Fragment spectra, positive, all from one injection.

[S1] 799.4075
{"peak_list": [[69.0336, 6, "C4H5O+"], [71.0856, 26, "C5H11+"], [97.0284, 7, "C5H5O2+"], [99.0805, 35, "C6H11O+"], [109.0285, 4, "C6H5O2+"], [127.0390, 10, "C6H7O3+"], [145.0495, 4, "C6H9O4+"], [683.3239, 9, "C32H52NaO14+"], [739.3864, 8, "C36H60NaO14+ loss of C2H4O2"], [799.4076, 100, "C38H64NaO16+ precursor"]]}
Call: Ion C38H64NaO16+, likely [M+Na]+ of C38H64O16; structure open. (p = 0.71). Eluted at 7.7 min.

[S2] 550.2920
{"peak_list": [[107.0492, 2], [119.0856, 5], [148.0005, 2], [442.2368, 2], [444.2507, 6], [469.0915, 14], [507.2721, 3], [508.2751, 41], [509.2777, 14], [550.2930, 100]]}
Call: Composition C34H41NNaO4+; not identified further. Another ion of the same compound would help confirm this. Eluted at 7.7 min.

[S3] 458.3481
{"peak_list": [[57.0702, 20, "C4H9+"], [71.0856, 45, "C5H11+"], [85.1012, 28, "C6H13+"], [89.0597, 76], [121.0648, 51, "C8H9O+"], [133.0860, 57], [165.0910, 43, "C10H13O2+"], [209.1172, 18, "C12H17O3+"], [315.1800, 100, "C16H27O6+"], [441.3211, 33, "C25H45O6+ loss of NH3"]]}
Call: [M+NH4]+ of C25H44O6; a weak lead is CCCCCCCCCc1ccc(OCCOCCOCCOCCOCCO)cc1 or something close to it. Likely class: Benzene and substituted derivatives. (p = 0.51). Eluted at 7.1 min.
Possible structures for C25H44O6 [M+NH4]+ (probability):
CCCCCCC(C)(C)c1ccc(OCCOCCOCCOCCOCCO)cc1, p=0.28
CCCCCCCCCc1ccc(OCCOCCOCCOCCOCCO)cc1, p=0.14
other, p=0.58

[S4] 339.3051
{"peak_list": [[69.0700, 14, "C5H9+"], [81.0700, 28, "C6H9+"], [95.0856, 37, "C7H11+"], [107.0856, 15, "C8H11+"], [109.1012, 21, "C8H13+"], [121.1012, 13, "C9H13+"], [123.1169, 19, "C9H15+"], [135.1168, 14, "C10H15+"], [147.1169, 15, "C11H15+"], [339.3060, 100, "C25H39+ precursor"]]}
Call: Tentative composition C25H39+. (p = 0.58). Eluted at 7.7 min.
Possible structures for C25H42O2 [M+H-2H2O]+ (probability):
CC(=CCCC(C)C1CCC2(C)CC3(O)C(C)CCC3C(C)=CCC12)CO, p=0.11
CC(=CCCC(C)C1(O)CCC(C)=CCC=C(C)CCC=C(C)CC1)CO, p=0.04
other, p=0.85

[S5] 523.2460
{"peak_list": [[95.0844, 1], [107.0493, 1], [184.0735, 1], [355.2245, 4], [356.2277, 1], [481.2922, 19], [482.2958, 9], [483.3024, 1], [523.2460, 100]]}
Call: Composition C29H40KO6+; not identified further. Another ion of the same compound would help confirm this. Eluted at 7.6 min.

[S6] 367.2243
{"peak_list": [[69.0701, 1], [81.0700, 1], [95.0857, 2], [107.0491, 2], [147.1170, 1], [177.0523, 47, "C8H10NaO3+"], [178.0557, 2], [218.0791, 2], [367.2240, 100, "C22H32NaO3+ precursor"]]}
Call: Tentative composition C22H32NaO3+. Likely class: Prenol lipids. (p = 0.81). Eluted at 7.1 min.
Possible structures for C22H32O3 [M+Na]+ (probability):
Tricycloalternarene 4a, COC1CCC(=O)C2=C1OC1(C)CC=C(C(C)CCC=C(C)C)C1C2, p=0.19
Tricycloalternarene 4b, COC1CCC2=C(CC3C(C(C)CCC=C(C)C)=CCC3(C)O2)C1=O, p=0.16
other, p=0.65

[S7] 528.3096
{"peak_list": [[107.0492, 100, "C7H7O+"], [109.1012, 34, "C8H13+"], [133.1013, 40, "C10H13+"], [135.1169, 86, "C10H15+"], [137.1326, 34, "C10H17+"], [281.2264, 48, "C21H29+"], [297.2575, 34, "C22H33+"], [377.2479, 40, "C26H33O2+"], [422.2690, 88, "C27H36NO3+"], [528.3113, 75, "C34H42NO4+ precursor"]]}
Call: Ion C34H42NO4+, likely [M+H]+ of C34H41NO4; structure open. (p = 0.88). Eluted at 7.7 min.
Possible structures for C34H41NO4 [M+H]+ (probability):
Phomapyrrolidone B, CC1=CC2(C)C(=C(C)C3C4CC(C)CC(C)C4C4Oc5ccc(cc5)CC5C(O)=NC(=O)C5C(=O)C2C43)C1C, p=0.17
CC1=CC2(C)C(=C(C)C3C4CC(C)CC(C)C4C4Oc5ccc(cc5)CC5(O)C=C(C(=O)C2C43)C(O)=N5)C1C, p=0.11
C=CC(C)=CC1(C)C=C(C)C2C3CC(C)CC(C)C3C3Oc4ccc(cc4)CC4C(=O)NC(=O)C4C(=O)C1C32, p=0.04
other, p=0.68

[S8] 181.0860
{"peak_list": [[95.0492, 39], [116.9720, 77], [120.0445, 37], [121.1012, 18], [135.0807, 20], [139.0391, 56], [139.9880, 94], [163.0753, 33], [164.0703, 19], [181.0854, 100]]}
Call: Composition C10H13O3+; not identified further. Eluted at 7.4 min.

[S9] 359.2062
{"peak_list": [[69.0337, 7, "C4H5O+"], [71.0856, 65, "C5H11+"], [95.0856, 7, "C7H11+"], [97.0285, 8, "C5H5O2+"], [99.0805, 100, "C6H11O+"], [109.0285, 8, "C6H5O2+"], [127.0390, 23, "C6H7O3+"], [214.1073, 13], [243.1224, 9, "C12H19O5+"], [340.2274, 9]]}
Call: Composition C18H31O7+; not identified further. This scan alone may not settle the call. (p = 0.97). Eluted at 7.7 min.

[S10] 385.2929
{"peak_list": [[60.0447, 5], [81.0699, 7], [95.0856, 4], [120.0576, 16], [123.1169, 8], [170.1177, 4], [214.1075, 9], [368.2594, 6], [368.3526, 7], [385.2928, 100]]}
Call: Composition C20H42NaO5+; not identified further. Another ion of the same compound would help confirm this. Eluted at 7.3 min.

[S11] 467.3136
{"peak_list": [[69.0701, 11, "C5H9+"], [71.0493, 8, "C4H7O+"], [83.0856, 7, "C6H11+"], [95.0856, 5, "C7H11+"], [107.0856, 5, "C8H11+"], [109.1013, 5, "C8H13+"], [373.2887, 6, "C28H37+ loss of H7NaO4"], [389.2839, 7, "C28H37O+ loss of H7NaO3"], [391.2997, 28, "C28H39O+ loss of H5NaO3"], [467.3143, 100, "C28H44NaO4+ precursor"]]}
Call: Tentative composition C28H44NaO4+. Another ion of the same compound would help confirm this. (p = 0.86). Eluted at 7.4 min.

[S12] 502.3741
{"peak_list": [[71.0856, 44, "C5H11+"], [85.1012, 26, "C6H13+"], [89.0597, 100], [121.0648, 44, "C8H9O+"], [133.0860, 70], [165.0910, 35, "C10H13O2+"], [247.2055, 22, "C17H27O+"], [291.2318, 32], [359.2063, 53, "C18H31O7+"], [485.3472, 39, "C27H49O7+ loss of NH3"]]}
Call: [M+NH4]+ of C27H48O7; a weak lead is CCCCCCCCCc1ccc(OCCOCCOCCOCCOCCOCCO)cc1 or something close to it. Likely class: Benzene and substituted derivatives. (p = 0.51). Eluted at 7.1 min.
Possible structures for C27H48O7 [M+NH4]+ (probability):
CCCCCCC(C)(C)c1ccc(OCCOCCOCCOCCOCCOCCO)cc1, p=0.21
CCCCCCCCCc1ccc(OCCOCCOCCOCCOCCOCCO)cc1, p=0.14
other, p=0.65

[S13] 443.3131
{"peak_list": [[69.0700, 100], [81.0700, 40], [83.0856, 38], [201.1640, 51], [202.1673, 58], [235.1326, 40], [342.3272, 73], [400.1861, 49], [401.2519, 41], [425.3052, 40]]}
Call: By mass alone: 83.0856 C6H11+, 81.0700 C6H9+, 69.0700 C5H9+. No confident formula. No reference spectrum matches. Eluted at 7.3 min.

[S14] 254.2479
{"peak_list": [[57.0702, 19, "C4H9+"], [69.0700, 29, "C5H9+"], [81.0699, 17, "C6H9+"], [83.0855, 40, "C6H11+"], [95.0856, 17, "C7H11+"], [97.1012, 30, "C7H13+"], [135.1169, 19, "C10H15+"], [219.2108, 33, "C16H27+ loss of H2O + NH3"], [237.2213, 27, "C16H29O+ loss of NH3"], [254.2479, 100, "C16H32NO+ precursor"]]}
Call: Ion C16H32NO+, likely [M+H]+ of C16H31NO; structure open. Likely class: Fatty Acyls. (p = 0.75). Eluted at 7.2 min.

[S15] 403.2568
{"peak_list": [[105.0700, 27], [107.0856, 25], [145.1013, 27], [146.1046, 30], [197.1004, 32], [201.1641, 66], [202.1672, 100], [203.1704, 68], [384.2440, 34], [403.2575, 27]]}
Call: By mass alone: 145.1013 C11H13+, 107.0856 C8H11+, 105.0700 C8H9+. No confident formula. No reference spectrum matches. Eluted at 7.3 min.

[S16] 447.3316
{"peak_list": [[69.0336, 100, "C4H5O+"], [83.0491, 33, "C5H7O+"], [85.0284, 19, "C4H5O2+"], [95.0855, 19, "C7H11+"], [99.0441, 24, "C5H7O2+"], [111.0441, 33, "C6H7O2+"], [129.0546, 99, "C6H9O3+"], [147.0652, 42, "C6H11O4+"], [165.0758, 27, "C6H13O5+"], [411.3107, 39, "C24H43O5+ loss of 2 H2O"]]}
Call: Ion C24H47O7+, likely [M+H]+ of C24H46O7; structure open. Likely class: Fatty Acyls. (p = 0.99). Eluted at 7.2 min.

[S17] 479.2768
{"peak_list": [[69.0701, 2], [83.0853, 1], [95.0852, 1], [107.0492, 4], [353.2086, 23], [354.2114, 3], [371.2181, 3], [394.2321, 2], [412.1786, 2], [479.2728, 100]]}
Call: By mass alone: 107.0492 C7H7O+, 95.0852 C7H11+, 83.0853 C6H11+, 69.0701 C5H9+. No confident formula. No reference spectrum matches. Eluted at 7.5 min.

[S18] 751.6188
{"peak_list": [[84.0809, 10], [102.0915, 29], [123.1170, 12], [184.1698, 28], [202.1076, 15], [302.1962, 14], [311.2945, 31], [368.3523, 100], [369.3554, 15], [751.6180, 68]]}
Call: By mass alone: 123.1170 C9H15+, 102.0915 C5H12NO+, 84.0809 C5H10N+. Tentative formulas, best first: C44H83N2O7+ 0.29. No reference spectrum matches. Eluted at 7.6 min.

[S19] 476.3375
{"peak_list": [[57.0702, 17, "C4H9+"], [69.0700, 63, "C5H9+"], [83.0856, 25, "C6H11+"], [86.0601, 10], [125.1325, 29, "C9H17+"], [127.0756, 10, "C7H11O2+"], [135.0806, 14, "C9H11O+"], [213.1638, 17, "C16H21+"], [315.2318, 100, "C21H31O2+"], [316.2350, 13]]}
Call: Tentative composition C28H46NO5+. (p = 0.79). Eluted at 7.6 min.

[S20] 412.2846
{"peak_list": [[143.0856, 9, "C11H11+"], [170.1176, 16, "C9H16NO2+"], [182.1177, 64, "C10H16NO2+"], [196.0968, 10, "C10H14NO3+"], [213.1638, 15, "C16H21+"], [214.1074, 100], [225.1639, 10, "C17H21+"], [231.1743, 9, "C16H23O+"], [394.2742, 28, "C26H36NO2+ loss of H2O"], [412.2841, 60, "C26H38NO3+ precursor"]]}
Call: Composition C26H38NO3+; not identified further. Likely class: Prenol lipids. (p = 0.99). Eluted at 7.3 min.

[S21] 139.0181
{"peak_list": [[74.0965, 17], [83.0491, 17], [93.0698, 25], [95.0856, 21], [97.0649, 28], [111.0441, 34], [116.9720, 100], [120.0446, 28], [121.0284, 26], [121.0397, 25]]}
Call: No confident formula. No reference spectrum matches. Eluted at 7.5 min.

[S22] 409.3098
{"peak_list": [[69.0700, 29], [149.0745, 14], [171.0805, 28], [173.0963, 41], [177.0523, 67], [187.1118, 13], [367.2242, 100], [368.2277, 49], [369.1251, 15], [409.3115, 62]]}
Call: Tentative composition C28H41O2+. This scan alone may not settle the call. Much of the strong signal is not assigned to this ion. Eluted at 7.4 min.

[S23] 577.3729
{"peak_list": [[101.0597, 11, "C5H9O2+"], [101.0962, 7, "C6H13O+"], [119.0703, 6, "C5H11O3+"], [135.0804, 100, "C9H11O+"], [173.0961, 40, "C12H13O+"], [175.1117, 8, "C12H15O+"], [191.1067, 10, "C12H15O2+"], [253.1434, 12, "C14H21O4+"], [309.2059, 74, "C18H29O4+"], [310.2092, 7]]}
Call: Tentative composition C33H53O8+. (p = 0.79). Eluted at 7.1 min.

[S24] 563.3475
{"peak_list": [[107.0492, 50, "C7H7O+"], [109.1013, 14, "C8H13+"], [119.0856, 100, "C9H11+"], [133.0650, 12, "C9H9O+"], [201.1640, 12, "C15H21+"], [213.1638, 12, "C16H21+"], [227.1796, 12, "C17H23+"], [283.2422, 39, "C21H31+"], [377.2474, 18, "C26H33O2+"], [528.3109, 15, "C34H42NO4+ loss of H2O + NH3"]]}
Call: Ion C34H47N2O5+, likely [M+NH4]+ of C34H43NO5; structure open. (p = 0.81). Eluted at 7.6 min.

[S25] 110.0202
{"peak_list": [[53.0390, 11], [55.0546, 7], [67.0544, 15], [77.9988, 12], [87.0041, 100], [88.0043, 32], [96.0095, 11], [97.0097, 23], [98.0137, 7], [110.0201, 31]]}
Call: Reads as magnesium adduct ion (MgC2H4N3O+). This scan alone may not settle the call. (p = 0.89). Eluted at 7.5 min.

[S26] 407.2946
{"peak_list": [[69.0700, 37, "C5H9+"], [81.0700, 20, "C6H9+"], [83.0856, 23, "C6H11+"], [123.1169, 22, "C9H15+"], [154.0500, 37], [177.0523, 22], [210.1127, 36], [267.1747, 22, "C19H23O+"], [367.2244, 50], [407.2942, 100, "C28H39O2+ precursor"]]}
Call: Composition C28H39O2+; not identified further. Another ion of the same compound would help confirm this. (p = 0.95). Eluted at 7.4 min.

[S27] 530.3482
{"peak_list": [[85.0648, 10, "C5H9O+"], [91.0543, 5, "C7H7+"], [111.0806, 7, "C7H11O+"], [127.0754, 5, "C7H11O2+"], [133.1013, 100, "C10H13+"], [134.1046, 8], [149.0962, 23, "C10H13O+"], [153.0910, 8, "C9H13O2+"], [171.1017, 21, "C9H15O3+"], [189.1123, 22, "C9H17O4+"]]}
Call: Ion C31H48NO6+, likely [M+NH4]+ of C31H44O6; structure open. Likely class: Benzene and substituted derivatives. (p = 0.89). Eluted at 7.6 min.

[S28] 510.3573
{"peak_list": [[135.1169, 21, "C10H15+"], [147.1169, 10, "C11H15+"], [157.1012, 17, "C12H13+"], [159.1169, 20, "C12H15+"], [232.0605, 20, "C12H10NO4+"], [281.2264, 12, "C21H29+"], [377.3201, 100, "C28H41+"], [378.3235, 15], [384.1955, 14], [492.2895, 15]]}
Call: Ion C32H48NO4+, likely [M+H]+ of C32H47NO4; structure open. (p = 0.79). Eluted at 7.3 min.

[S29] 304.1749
{"peak_list": [[69.0336, 3], [98.0237, 3], [113.0597, 100, "C6H9O2+"], [114.0631, 4], [135.1169, 3], [161.1325, 4, "C12H17+"], [259.1523, 5], [285.0757, 4], [286.0793, 8], [286.1804, 3]]}
Call: [M+NH4]+ of C14H22O6; best candidate, uncertain: C=C(C)C(=O)OCCOCCOCCOC(=O)C(=C)C. (p = 0.59). Eluted at 7.3 min.
Possible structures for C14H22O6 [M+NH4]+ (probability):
C=C(C)C(=O)OCCOCCOCCOC(=O)C(=C)C, p=0.59
other, p=0.41

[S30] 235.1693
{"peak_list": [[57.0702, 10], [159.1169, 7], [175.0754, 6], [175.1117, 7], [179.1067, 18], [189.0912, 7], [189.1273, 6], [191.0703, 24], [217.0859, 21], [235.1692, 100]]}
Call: Ion C15H23O2+, likely [M+H]+ of C15H22O2; structure open. Eluted at 7.2 min.

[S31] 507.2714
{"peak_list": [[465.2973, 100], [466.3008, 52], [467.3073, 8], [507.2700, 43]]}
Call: Composition C29H40NaO6+; not identified further. Another ion of the same compound would help confirm this. Much of the strong signal is not assigned to this ion. Eluted at 7.5 min.

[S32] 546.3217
{"peak_list": [[71.0856, 12, "C5H11+"], [89.0597, 31], [107.0492, 19, "C7H7O+"], [109.1012, 12, "C8H13+"], [121.0648, 11, "C8H9O+"], [133.0860, 21], [135.1169, 100, "C10H15+"], [147.1169, 13, "C11H15+"], [281.2264, 19, "C21H29+"], [528.3111, 15, "C34H42NO4+ loss of H2O"]]}
Call: Ion C34H44NO5+, likely [M+H]+ of C34H43NO5; structure open. (p = 0.85). Eluted at 7.2 min.

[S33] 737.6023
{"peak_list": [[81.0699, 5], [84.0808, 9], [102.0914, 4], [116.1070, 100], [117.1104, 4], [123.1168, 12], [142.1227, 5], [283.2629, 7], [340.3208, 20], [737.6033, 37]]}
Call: By mass alone: 142.1227 C8H16NO+, 123.1168 C9H15+, 116.1070 C6H14NO+, 84.0808 C5H10N+, 81.0699 C6H9+. Tentative formulas, best first: C43H81N2O7+ 0.14. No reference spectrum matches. Eluted at 7.2 min.

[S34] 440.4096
{"peak_list": [[62.0603, 15, "C2H8NO+"], [102.0914, 16, "C5H12NO+"], [196.0970, 12], [201.1639, 26, "C15H21+"], [283.2633, 39, "C18H35O2+"], [300.2897, 11, "C18H38NO2+"], [340.3210, 65, "C21H42NO2+"], [341.3242, 10], [400.2483, 15], [440.4098, 100, "C27H54NO3+ precursor"]]}
Call: Tentative composition C27H54NO3+. (p = 0.56). Eluted at 7.4 min.
Possible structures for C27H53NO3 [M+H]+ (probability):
CCCCCCCCCCCCCCCC(=O)OCCN1C(C)(C)CC(O)CC1(C)C (in silico), p=0.14
other, p=0.86

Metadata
Organism or sample type: Alternaria
Mass spectrometer: Q Exactive
Run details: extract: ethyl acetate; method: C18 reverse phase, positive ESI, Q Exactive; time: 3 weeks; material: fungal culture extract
Project: Chemical and Genetic Fungal Diversity
